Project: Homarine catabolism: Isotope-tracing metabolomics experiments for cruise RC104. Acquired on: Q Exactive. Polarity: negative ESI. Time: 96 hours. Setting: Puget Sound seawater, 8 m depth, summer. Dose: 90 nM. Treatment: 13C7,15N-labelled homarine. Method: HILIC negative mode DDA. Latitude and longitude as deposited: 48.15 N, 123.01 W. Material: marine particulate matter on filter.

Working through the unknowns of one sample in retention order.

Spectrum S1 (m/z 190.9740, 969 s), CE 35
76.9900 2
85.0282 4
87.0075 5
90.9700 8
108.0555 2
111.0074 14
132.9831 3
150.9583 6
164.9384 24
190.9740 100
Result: Neutral losses: HPO3 to 111.0074. By mass alone: 111.0074 C5H3O3-, 87.0075 C3H3O3-. The spectrum may be mixed.

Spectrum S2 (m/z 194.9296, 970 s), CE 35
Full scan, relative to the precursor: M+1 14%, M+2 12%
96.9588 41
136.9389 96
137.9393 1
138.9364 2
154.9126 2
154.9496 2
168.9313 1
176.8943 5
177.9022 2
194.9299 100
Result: Reads as inorganic or metal-containing ion. (p = 0.80)

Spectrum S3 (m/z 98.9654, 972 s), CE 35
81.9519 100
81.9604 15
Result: Reads as inorganic or metal-containing ion. A better scan would help confirm this. (p = 0.78) The spectrum may be mixed.

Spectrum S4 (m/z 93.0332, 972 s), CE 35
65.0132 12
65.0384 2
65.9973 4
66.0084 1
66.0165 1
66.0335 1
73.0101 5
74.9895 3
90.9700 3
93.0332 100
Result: Neutral losses: CO to 65.0384. By mass alone: 65.0384 C5H5-.

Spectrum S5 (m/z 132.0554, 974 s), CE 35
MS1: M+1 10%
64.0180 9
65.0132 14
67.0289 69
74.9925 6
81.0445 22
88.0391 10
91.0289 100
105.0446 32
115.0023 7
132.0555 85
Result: Neutral losses: HCN to 105.0446. By mass alone: 105.0446 C6H5N2-, 91.0289 C5H3N2-, 64.0180 C4H2N-.

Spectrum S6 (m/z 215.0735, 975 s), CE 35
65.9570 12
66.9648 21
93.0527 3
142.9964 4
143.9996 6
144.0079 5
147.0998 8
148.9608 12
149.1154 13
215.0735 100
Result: Not annotated.

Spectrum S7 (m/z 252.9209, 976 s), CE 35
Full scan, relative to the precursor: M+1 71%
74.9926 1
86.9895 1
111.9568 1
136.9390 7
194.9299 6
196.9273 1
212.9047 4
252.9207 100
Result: Reads as inorganic or metal-containing ion. (p = 0.80)

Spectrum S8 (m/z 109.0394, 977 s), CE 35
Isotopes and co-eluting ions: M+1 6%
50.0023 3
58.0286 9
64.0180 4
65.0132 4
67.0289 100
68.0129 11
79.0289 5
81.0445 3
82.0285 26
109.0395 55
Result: Neutral losses: HCN to 82.0285, C2H2O to 67.0289. By mass alone: 82.0285 C4H4NO-, 79.0289 C4H3N2-, 68.0129 C3H2NO-, 67.0289 C3H3N2-.

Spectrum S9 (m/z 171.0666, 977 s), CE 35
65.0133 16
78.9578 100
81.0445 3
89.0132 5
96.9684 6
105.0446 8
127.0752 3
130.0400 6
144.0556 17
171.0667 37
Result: Best ion formula, uncertain: C9H7N4-. The call may need more than this one scan. The spectrum may be mixed.

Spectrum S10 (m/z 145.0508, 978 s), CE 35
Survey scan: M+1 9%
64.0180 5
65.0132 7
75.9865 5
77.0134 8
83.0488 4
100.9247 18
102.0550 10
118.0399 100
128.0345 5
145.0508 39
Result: Ion C7H5N4-, likely [M-H]- of C7H6N4; structure open. A better scan would help confirm this. (p = 0.92).
Peak assignments: 145.0508 = precursor | 118.0399 = C6H4N3- (HCN lost) | 77.0134 = C4HN2- (C3H4N2 lost) | 65.0132 = C3HN2- (C4H4N2 lost) | 64.0180 = C4H2N- (C3H3N3 lost)

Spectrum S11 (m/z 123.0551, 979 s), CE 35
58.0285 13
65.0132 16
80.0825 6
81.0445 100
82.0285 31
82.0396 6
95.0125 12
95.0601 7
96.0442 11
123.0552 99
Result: Neutral losses: HCN to 96.0442, C2H2O to 81.0445. By mass alone: 95.0601 C5H7N2-, 82.0396 C3H4N3-, 82.0285 C4H4NO-, 81.0445 C4H5N2-.

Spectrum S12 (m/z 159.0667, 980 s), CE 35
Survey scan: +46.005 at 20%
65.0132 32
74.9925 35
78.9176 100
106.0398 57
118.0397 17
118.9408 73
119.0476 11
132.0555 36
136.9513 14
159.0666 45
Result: Best ion formula, uncertain: C8H7N4-. The call may need more than this one scan.

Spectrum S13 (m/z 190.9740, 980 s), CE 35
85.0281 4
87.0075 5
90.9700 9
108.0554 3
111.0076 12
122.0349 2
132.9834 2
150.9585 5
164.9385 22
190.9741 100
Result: Neutral losses: HPO3 to 111.0076. By mass alone: 111.0076 C5H3O3-, 87.0075 C3H3O3-. The spectrum may be mixed.

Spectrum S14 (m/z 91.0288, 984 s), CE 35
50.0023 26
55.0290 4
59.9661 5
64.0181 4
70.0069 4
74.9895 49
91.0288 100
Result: By mass alone: 64.0181 C4H2N-. The spectrum may be mixed.

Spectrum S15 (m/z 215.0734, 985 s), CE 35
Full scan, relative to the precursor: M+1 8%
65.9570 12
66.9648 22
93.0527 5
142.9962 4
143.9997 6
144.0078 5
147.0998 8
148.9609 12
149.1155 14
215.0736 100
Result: No confident match or formula.

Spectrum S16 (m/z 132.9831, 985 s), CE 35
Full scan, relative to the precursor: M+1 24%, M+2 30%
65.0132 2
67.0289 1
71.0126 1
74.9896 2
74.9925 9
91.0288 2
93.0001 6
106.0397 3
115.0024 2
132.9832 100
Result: By mass alone: 71.0126 C3H3O2-.

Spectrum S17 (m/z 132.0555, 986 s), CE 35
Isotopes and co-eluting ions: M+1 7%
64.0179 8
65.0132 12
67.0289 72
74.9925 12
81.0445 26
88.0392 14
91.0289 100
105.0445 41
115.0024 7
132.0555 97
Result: Neutral losses: HCN to 105.0445. By mass alone: 105.0445 C6H5N2-, 91.0289 C5H3N2-, 64.0179 C4H2N-.

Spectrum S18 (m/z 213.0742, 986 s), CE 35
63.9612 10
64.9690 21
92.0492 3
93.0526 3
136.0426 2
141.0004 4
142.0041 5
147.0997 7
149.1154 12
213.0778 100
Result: By mass alone: 92.0492 C6H6N-. The spectrum may be mixed.

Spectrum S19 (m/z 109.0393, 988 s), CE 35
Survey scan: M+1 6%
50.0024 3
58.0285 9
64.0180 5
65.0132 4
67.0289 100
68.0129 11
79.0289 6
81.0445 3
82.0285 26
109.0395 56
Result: Neutral losses: HCN to 82.0285, C2H2O to 67.0289. By mass alone: 82.0285 C4H4NO-, 79.0289 C4H3N2-, 68.0129 C3H2NO-, 67.0289 C3H3N2-.

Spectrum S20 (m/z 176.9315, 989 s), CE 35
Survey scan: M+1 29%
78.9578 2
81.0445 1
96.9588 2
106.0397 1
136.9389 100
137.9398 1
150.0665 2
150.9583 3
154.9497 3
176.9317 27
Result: Reads as inorganic or metal-containing ion. (p = 0.80)

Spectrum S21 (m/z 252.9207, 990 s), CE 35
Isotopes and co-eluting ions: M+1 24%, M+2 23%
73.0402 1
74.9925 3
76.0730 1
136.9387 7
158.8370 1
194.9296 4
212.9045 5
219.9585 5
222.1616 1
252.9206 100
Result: Reads as inorganic or metal-containing ion. (p = 0.65)

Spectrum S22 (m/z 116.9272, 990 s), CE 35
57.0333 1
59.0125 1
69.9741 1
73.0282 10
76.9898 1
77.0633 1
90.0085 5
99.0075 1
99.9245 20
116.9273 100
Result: No annotation.

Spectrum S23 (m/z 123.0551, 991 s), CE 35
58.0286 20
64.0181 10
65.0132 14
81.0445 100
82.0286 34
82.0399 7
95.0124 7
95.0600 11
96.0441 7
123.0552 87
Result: Neutral losses: CO to 95.0600, C2H2O to 81.0445. By mass alone: 95.0600 C5H7N2-, 82.0399 C3H4N3-, 82.0286 C4H4NO-, 81.0445 C4H5N2-, 64.0181 C4H2N-.

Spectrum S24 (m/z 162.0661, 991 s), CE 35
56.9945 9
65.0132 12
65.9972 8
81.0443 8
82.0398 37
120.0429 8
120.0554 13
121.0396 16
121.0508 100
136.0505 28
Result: Neutral losses: C2H2O to 120.0554. By mass alone: 82.0398 C3H4N3-, 81.0443 C4H5N2-.

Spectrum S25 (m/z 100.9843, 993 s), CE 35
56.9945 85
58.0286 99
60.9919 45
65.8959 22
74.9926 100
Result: Neutral losses: CO2 to 56.9945.

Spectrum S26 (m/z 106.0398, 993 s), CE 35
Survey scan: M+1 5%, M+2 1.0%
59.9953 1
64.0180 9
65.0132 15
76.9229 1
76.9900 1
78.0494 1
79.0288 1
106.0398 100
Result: By mass alone: 79.0288 C4H3N2-, 64.0180 C4H2N-.

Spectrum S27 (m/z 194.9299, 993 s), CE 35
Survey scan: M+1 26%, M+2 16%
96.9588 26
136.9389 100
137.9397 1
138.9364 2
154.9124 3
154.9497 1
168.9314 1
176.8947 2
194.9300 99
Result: Reads as inorganic or metal-containing ion. (p = 0.80)

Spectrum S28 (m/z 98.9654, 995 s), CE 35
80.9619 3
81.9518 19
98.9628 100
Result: Reads as inorganic or metal-containing ion. A better scan would help confirm this. (p = 0.78) The spectrum may be mixed.

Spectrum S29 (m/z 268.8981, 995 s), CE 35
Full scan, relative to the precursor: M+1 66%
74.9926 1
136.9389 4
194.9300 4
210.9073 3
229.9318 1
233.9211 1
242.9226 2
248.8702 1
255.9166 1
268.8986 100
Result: Reads as inorganic or metal-containing ion. (p = 0.65)

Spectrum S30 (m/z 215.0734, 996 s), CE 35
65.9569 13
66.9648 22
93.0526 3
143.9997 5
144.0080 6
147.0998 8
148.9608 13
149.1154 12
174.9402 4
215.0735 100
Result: Not annotated.

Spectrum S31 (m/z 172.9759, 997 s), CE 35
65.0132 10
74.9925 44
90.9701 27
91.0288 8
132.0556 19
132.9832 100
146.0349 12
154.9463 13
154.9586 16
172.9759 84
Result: No annotation. The spectrum may be mixed.

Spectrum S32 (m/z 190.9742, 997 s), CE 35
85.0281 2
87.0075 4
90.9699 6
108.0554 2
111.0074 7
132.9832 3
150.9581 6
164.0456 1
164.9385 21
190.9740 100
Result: Neutral losses: HPO3 to 111.0074. By mass alone: 111.0074 C5H3O3-, 87.0075 C3H3O3-. The spectrum may be mixed.

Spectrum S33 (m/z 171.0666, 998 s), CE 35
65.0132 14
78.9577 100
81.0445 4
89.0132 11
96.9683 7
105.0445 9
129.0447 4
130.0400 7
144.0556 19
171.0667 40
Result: Best ion formula, uncertain: C9H7N4-. The call may need more than this one scan. The spectrum may be mixed.

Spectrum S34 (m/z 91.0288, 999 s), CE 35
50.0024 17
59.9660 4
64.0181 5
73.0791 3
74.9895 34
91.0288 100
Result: By mass alone: 64.0181 C4H2N-. The spectrum may be mixed.
